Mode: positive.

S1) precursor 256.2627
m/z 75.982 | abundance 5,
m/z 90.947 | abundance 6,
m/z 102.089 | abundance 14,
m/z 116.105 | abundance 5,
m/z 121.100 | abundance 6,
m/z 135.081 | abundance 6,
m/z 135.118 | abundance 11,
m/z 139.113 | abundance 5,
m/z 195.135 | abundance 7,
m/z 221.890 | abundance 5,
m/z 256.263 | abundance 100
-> The ion is C16H34NO+. This scan alone may not settle the call. Eluted at 12.1 min.

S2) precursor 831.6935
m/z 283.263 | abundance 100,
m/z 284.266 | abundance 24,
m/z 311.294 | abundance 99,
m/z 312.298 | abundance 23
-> Best ion formula, uncertain: C48H95O10+. This ion alone may not settle the call. Eluted at 11.8 min.

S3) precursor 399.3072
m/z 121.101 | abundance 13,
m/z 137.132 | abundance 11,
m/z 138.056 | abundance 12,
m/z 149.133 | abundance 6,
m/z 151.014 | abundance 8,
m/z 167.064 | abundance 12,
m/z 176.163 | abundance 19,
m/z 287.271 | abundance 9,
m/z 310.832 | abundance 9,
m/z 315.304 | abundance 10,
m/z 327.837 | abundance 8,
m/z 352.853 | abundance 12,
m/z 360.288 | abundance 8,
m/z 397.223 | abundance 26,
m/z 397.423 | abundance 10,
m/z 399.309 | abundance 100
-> Fragments with one fitting formula: 137.132 C10H17+, 121.101 C9H13+. Eluted at 12.0 min.

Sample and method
Sample origin: Homo sapiens
MS platform: maXis
Extract: 90% ethanol
Method: RP C18 LC-MS/MS positive, maXis qTOF
Material: feces (swab extract)
Dataset: AMG 500 antibiotics 09222016
Tags: Fecal, American Gut, antibiotic
MassIVE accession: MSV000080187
